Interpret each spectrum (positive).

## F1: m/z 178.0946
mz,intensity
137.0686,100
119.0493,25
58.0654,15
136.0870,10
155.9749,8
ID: Ion formula probably C7H13N3NaO+. A better scan would help confirm this. (p = 0.72). Retention time: 707 s.
Peaks: 137.0686 = C5H10N2NaO+; 136.0870 = C7H10N3+; 58.0654 = C3H8N+

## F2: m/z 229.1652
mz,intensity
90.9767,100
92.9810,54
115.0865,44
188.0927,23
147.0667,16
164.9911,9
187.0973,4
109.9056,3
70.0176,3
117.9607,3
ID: Ion formula probably C10H21N4O2+. Much of the strong signal is not assigned to this ion. Retention time: 709 s.

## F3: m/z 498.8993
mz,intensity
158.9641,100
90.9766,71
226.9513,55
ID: Reads as salt cluster ion (C7H3O10F6Na6+). (p = 0.96). Retention time: 710 s.

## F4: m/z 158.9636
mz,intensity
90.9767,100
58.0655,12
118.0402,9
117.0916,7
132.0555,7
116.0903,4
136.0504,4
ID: Reads as inorganic or metal-containing ion. A better scan would help confirm this. (p = 0.78). Retention time: 715 s.

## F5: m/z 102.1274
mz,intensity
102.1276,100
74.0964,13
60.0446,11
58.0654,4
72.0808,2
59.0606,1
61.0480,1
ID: Likely Triethylamine, CCN(CC)CC (C6H15N, [M+H]+). Class: Organonitrogen compounds. (p = 0.82). Retention time: 709 s.
Peaks: 102.1276 = C6H16N+ (precursor); 74.0964 = C4H12N+; 72.0808 = C4H10N+; 58.0654 = C3H8N+
Ranked candidates for C6H15N [M+H]+: Triethylamine, CCN(CC)CC (82%); not listed (18%)

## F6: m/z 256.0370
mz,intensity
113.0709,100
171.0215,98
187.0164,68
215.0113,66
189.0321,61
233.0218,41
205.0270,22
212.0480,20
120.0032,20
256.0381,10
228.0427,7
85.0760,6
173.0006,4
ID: Losses from the precursor: CO2 to 212.0480. Small ions: 113.0709 C5H9N2O+. Retention time: 715 s.

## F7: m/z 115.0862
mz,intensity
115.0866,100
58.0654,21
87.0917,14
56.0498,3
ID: C5H11N2O+; most likely C5H10N2O as [M+H]+. No structure assigned. (p = 0.90). Retention time: 711 s.
Peaks: 115.0866 = C5H11N2O+ (precursor); 87.0917 = C4H11N2+; 58.0654 = C3H8N+; 56.0498 = C3H6N+
Ranked candidates for C5H10N2O [M+H]+: 1,3-Dimethyl-2-imidazolidinone, CN1CCN(C)C1=O (34%); 1-methylpiperazin-2-one, CN1CCNCC1=O (7%); not listed (59%)

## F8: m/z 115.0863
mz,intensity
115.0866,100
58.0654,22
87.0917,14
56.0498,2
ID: Tentatively 1,3-Dimethyl-2-imidazolidinone, CN1CCN(C)C1=O (C5H10N2O, [M+H]+). (p = 0.68). Retention time: 716 s.
Peaks: 115.0866 = C5H11N2O+ (precursor); 87.0917 = C4H11N2+; 58.0654 = C3H8N+; 56.0498 = C3H6N+
Ranked candidates for C5H10N2O [M+H]+: 1,3-Dimethyl-2-imidazolidinone, CN1CCN(C)C1=O (68%); 1-methylpiperazin-2-one, CN1CCNCC1=O (7%); not listed (25%)

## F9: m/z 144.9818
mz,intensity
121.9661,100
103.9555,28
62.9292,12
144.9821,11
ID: Reads as inorganic or metal-containing ion. (p = 0.80). Retention time: 709 s.

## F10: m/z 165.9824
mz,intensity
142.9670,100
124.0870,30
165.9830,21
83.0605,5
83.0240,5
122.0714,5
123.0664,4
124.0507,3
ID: Reads as inorganic or metal-containing ion. A better scan would help confirm this. (p = 0.78). Retention time: 707 s.

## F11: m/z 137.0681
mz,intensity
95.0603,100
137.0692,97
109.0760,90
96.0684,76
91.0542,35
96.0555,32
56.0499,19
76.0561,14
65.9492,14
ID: Tentatively 1,3-Dimethyl-2-imidazolidinone, CN1CCN(C)C1=O (C5H10N2O, [M+Na]+). This ion alone may not settle the call. (p = 0.63). Retention time: 711 s.
Peaks: 137.0692 = C5H10N2NaO+ (precursor); 95.0603 = C5H7N2+; 56.0499 = C3H6N+

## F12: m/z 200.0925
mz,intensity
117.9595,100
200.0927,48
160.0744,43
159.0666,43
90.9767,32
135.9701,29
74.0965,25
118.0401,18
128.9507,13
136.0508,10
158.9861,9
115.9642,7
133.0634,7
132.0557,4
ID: Ion formula C10H10N5+; adduct and structure open. A better scan would help confirm this. Much of the strong signal is not assigned to this ion. Retention time: 716 s.

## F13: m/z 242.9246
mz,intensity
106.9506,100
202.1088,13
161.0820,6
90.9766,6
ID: Reads as salt cluster ion (C3HO4F3Na2K+). (p = 0.97). Retention time: 713 s.

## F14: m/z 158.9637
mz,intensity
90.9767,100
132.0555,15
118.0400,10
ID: Reads as inorganic or metal-containing ion. A better scan would help confirm this. (p = 0.78). Retention time: 705 s.

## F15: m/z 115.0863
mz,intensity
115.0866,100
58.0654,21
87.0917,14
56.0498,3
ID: C5H11N2O+; most likely C5H10N2O as [M+H]+. No structure assigned. (p = 0.90). Retention time: 705 s.
Peaks: 115.0866 = C5H11N2O+ (precursor); 87.0917 = C4H11N2+; 58.0654 = C3H8N+; 56.0498 = C3H6N+
Ranked candidates for C5H10N2O [M+H]+: 1,3-Dimethyl-2-imidazolidinone, CN1CCN(C)C1=O (34%); 1-methylpiperazin-2-one, CN1CCNCC1=O (7%); not listed (59%)

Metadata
Species: Felis chaus
Instrument: Q Exactive
Material: feces
Method: LC-MS/MS, Q Exactive, DDA
Extract: 50% methanol
Title: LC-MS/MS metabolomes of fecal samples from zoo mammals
Keywords: Feces
